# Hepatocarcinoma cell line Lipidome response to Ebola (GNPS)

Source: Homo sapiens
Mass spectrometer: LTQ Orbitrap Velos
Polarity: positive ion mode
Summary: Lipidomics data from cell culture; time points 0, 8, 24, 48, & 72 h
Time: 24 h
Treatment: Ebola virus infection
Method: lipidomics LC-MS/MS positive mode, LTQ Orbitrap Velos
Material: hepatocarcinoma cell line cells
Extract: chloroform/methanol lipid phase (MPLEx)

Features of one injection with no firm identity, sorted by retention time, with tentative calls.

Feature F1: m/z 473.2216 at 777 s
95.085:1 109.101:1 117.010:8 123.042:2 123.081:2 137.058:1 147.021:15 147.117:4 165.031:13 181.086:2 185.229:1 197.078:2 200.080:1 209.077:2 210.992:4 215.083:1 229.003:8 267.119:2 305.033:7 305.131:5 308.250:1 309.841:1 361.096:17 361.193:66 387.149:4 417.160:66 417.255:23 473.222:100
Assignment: Precursor loses C4H8 to 417.160. Fragments with one fitting formula: 147.117 C11H15+.

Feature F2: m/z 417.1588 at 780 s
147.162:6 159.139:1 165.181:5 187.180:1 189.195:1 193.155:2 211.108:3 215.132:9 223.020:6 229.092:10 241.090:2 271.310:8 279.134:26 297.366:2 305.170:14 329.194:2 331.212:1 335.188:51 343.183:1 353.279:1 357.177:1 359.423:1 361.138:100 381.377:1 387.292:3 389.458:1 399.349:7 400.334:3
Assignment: Tentative composition C19H31O6P2+. A better scan would help confirm this. Much of the strong signal is not assigned to this ion.

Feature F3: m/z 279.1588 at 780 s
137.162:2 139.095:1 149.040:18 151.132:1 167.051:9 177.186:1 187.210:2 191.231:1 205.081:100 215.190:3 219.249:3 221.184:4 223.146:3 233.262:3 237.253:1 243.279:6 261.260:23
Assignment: Ion formula C16H23O4+; adduct and structure open. A better scan would help confirm this. Much of the strong signal is not assigned to this ion.

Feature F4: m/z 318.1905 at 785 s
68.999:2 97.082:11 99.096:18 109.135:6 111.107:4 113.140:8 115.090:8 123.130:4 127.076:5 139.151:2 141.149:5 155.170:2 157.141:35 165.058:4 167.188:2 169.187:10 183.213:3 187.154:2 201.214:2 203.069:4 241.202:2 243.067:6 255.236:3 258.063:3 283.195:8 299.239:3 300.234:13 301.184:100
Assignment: Ion formula C15H28NO6+; adduct and structure open. A better scan would help confirm this. Much of the strong signal is not assigned to this ion.

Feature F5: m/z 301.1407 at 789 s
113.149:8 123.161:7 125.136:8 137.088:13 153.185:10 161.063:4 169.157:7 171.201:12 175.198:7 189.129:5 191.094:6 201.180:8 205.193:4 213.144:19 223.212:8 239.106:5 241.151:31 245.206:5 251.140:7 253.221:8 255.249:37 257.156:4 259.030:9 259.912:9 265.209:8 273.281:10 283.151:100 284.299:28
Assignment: Tentative composition C16H22NaO4+.

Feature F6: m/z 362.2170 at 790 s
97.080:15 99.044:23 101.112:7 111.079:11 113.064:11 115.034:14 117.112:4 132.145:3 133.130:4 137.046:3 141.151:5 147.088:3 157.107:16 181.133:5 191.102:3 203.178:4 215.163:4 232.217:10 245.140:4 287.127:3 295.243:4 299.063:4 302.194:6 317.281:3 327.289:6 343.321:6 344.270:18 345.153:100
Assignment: Ion formula C17H32NO7+; adduct and structure open. A better scan would help confirm this. Much of the strong signal is not assigned to this ion.

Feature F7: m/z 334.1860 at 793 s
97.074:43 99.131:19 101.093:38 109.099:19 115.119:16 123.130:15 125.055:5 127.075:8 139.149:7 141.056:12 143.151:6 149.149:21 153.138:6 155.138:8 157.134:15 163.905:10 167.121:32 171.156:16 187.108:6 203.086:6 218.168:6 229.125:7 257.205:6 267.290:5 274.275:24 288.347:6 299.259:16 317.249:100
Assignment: Ion formula C15H28NO7+; adduct and structure open. A better scan would help confirm this. Much of the strong signal is not assigned to this ion.

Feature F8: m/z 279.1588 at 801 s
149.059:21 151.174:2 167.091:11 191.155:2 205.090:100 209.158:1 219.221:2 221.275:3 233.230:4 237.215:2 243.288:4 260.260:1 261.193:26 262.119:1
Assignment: Tentative composition C16H23O4+. Much of the strong signal is not assigned to this ion.
